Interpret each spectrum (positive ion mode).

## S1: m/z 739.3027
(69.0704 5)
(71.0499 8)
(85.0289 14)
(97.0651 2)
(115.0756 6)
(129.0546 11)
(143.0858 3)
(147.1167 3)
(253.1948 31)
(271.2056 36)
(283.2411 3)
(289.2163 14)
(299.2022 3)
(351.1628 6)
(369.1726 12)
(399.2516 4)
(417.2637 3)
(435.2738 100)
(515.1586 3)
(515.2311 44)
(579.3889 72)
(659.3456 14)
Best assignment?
Mass differences fit SO3 to 659.3456. Low-mass fragments fit 115.0756 C6H11O2+, 85.0289 C4H5O2+, 71.0499 C4H7O+, 69.0704 C5H9+. Formula: undetermined. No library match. RT = 6.8 min

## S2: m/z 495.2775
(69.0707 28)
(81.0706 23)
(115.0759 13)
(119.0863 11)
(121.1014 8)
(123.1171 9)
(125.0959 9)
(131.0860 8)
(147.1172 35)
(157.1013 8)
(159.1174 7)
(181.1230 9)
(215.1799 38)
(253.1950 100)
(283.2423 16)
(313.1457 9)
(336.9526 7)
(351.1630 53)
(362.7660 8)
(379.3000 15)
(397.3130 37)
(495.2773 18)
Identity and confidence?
Likely formula C27H42O6S ([M+H]+, ion C27H43O6S+). RT = 6.9 min.
Fragment ions: 495.2773 precursor | 351.1630 C19H27O4S+ | 313.1457 C16H25O4S+ | 283.2423 C21H31+ | 253.1950 C19H25+ | 215.1799 C16H23+ | 181.1230 C11H17O2+ | 159.1174 C12H15+ | 157.1013 C12H13+ | 147.1172 C11H15+ | 131.0860 C10H11+ | 125.0959 C8H13O+ | 123.1171 C9H15+ | 121.1014 C9H13+ | 119.0863 C9H11+ | 115.0759 C6H11O2+ | 81.0706 C6H9+ | 69.0707 C5H9+
Ranked candidates for C27H42O6S [M+H]+: CC1CCC2(OC1)OC1CC3C4CC=C5CC(OS(=O)(=O)O)CCC5(C)C4CCC3(C)C1C2C (in silico): 16% | not listed: 84%

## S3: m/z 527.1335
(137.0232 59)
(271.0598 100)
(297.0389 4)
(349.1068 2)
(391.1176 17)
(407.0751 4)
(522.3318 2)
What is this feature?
Likely formula C30H22O9 ([M+H]+, ion C30H23O9+). RT = 7.1 min.
Fragment ions: 391.1176 C23H19O6+ | 271.0598 C15H11O5+ | 137.0232 C7H5O3+

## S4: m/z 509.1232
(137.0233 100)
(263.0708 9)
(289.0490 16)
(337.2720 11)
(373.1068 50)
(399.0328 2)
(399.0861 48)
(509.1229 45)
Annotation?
Best ion formula, uncertain: C30H21O8+. RT = 7.2 min.
Fragment ions: 509.1229 precursor | 399.0861 C24H15O6+ | 373.1068 C23H17O5+ | 263.0708 C17H11O3+ | 137.0233 C7H5O3+

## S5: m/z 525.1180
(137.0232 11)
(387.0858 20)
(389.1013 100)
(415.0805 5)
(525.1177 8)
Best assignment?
Likely formula C30H20O9 ([M+H]+, ion C30H21O9+). RT = 7.3 min.
Fragment ions: 525.1177 precursor | 415.0805 C24H15O7+ | 389.1013 C23H17O6+ | 387.0858 C23H15O6+ | 137.0232 C7H5O3+
Ranked candidates for C30H20O9 [M+H]+: O=C1c2ccc(O)cc2OC(c2ccc(O)cc2)C1c1c(O)cc(O)c2c(=O)cc(-c3ccc(O)cc3)oc12 (in silico): 12% | not listed: 88%

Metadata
Source: Ochna multiflora
MS platform: Orbitrap Fusion
Sample: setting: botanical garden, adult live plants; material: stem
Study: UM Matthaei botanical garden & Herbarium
